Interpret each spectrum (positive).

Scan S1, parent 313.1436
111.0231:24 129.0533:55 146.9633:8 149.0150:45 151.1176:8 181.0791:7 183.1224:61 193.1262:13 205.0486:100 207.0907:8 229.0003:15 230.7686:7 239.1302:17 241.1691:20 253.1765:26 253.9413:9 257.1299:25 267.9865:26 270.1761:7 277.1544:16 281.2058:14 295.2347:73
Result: Ion formula probably C19H21O4+. tR 47 s.

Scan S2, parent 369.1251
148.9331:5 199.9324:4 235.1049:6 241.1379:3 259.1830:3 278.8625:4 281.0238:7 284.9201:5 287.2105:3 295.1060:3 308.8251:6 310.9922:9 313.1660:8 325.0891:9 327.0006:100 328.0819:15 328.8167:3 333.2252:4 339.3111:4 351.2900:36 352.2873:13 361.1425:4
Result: Ion formula probably C21H22O4P+. A better scan would help confirm this. Some main peaks are unassigned, so the spectrum may be mixed. tR 57 s.

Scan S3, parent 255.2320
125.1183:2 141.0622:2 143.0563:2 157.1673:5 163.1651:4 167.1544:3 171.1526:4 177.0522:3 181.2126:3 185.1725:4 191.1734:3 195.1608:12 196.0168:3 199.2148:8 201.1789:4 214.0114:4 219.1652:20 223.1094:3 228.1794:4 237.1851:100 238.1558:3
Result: Ion formula probably C16H31O2+. A better scan would help confirm this. Some main peaks are unassigned, so the spectrum may be mixed. tR 65 s.

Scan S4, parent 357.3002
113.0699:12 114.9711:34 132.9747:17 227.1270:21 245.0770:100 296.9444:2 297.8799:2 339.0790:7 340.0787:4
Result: Ion formula C21H41O4+; adduct and structure open. A better scan would help confirm this. Some main peaks are unassigned, so the spectrum may be mixed. tR 71 s.

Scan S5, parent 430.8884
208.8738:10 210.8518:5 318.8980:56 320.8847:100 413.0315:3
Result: Likely inorganic or metal-containing ion. A better scan would help confirm this. Confidence 0.78. tR 74 s.

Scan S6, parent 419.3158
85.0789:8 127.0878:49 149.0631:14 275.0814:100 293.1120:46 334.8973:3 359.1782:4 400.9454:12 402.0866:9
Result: Ion formula probably C26H43O4+. A better scan would help confirm this. Some main peaks are unassigned, so the spectrum may be mixed. tR 75 s.

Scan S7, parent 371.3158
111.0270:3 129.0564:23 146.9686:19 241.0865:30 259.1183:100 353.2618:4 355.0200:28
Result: Ion formula C22H43O4+; adduct and structure open. A better scan would help confirm this. Some main peaks are unassigned, so the spectrum may be mixed. tR 77 s.

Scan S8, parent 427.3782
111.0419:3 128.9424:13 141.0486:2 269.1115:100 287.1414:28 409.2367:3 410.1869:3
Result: Ion formula C26H51O4+; adduct and structure open. A better scan would help confirm this. Some main peaks are unassigned, so the spectrum may be mixed. tR 79 s.

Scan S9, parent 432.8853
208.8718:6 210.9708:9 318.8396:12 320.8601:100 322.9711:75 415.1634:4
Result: Likely inorganic or metal-containing ion. Confidence 0.65. tR 81 s.

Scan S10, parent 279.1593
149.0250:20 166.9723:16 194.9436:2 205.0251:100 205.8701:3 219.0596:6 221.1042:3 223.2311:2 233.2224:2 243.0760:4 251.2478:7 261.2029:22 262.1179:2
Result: Ion formula C16H23O4+; adduct and structure open. A better scan would help confirm this. Some main peaks are unassigned, so the spectrum may be mixed. tR 82 s.

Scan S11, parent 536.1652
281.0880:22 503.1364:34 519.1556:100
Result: Likely siloxane background ion. A better scan would help confirm this. Confidence 0.93. tR 90 s.

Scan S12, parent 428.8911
98.9842:100 149.0445:4 208.9528:54[C3H8Cl2O4P+] 318.9213:8 341.0176:6 359.0279:10
Result: [M+H]+ of C9H15Cl6O4P; probably Tris(1,3-dichloro-2-propyl) phosphate, O=P(OC(CCl)CCl)(OC(CCl)CCl)OC(CCl)CCl or a near isomer. Confidence 0.77. tR 90 s.
Ranked candidates for C9H15Cl6O4P [M+H]+: Tris(1,3-dichloro-2-propyl) phosphate, O=P(OC(CCl)CCl)(OC(CCl)CCl)OC(CCl)CCl: 0.40; other: 0.60

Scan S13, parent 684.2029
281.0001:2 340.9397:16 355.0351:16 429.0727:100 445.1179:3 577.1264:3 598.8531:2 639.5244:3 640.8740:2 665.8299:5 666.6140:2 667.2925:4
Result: Likely siloxane background ion. A better scan would help confirm this. Confidence 0.93. tR 93 s.

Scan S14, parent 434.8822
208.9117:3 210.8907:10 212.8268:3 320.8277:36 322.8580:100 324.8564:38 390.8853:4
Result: Likely inorganic or metal-containing ion. Confidence 0.65. tR 94 s.

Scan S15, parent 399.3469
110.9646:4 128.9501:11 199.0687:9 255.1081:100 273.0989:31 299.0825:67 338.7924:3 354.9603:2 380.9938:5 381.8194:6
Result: Ion formula C24H47O4+; adduct and structure open. A better scan would help confirm this. Some main peaks are unassigned, so the spectrum may be mixed. tR 95 s.

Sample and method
Source: Homo sapiens
Acquired on: LTQ Orbitrap Velos
Time: 7 h
Extract: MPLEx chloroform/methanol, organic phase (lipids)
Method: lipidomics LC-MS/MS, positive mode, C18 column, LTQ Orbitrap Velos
Material: cultured lung cells, lipid extract
Strain: Calu-3
Treatment: mock infection
Study: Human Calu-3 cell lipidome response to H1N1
Tags: omics, lipidomics, H7N9
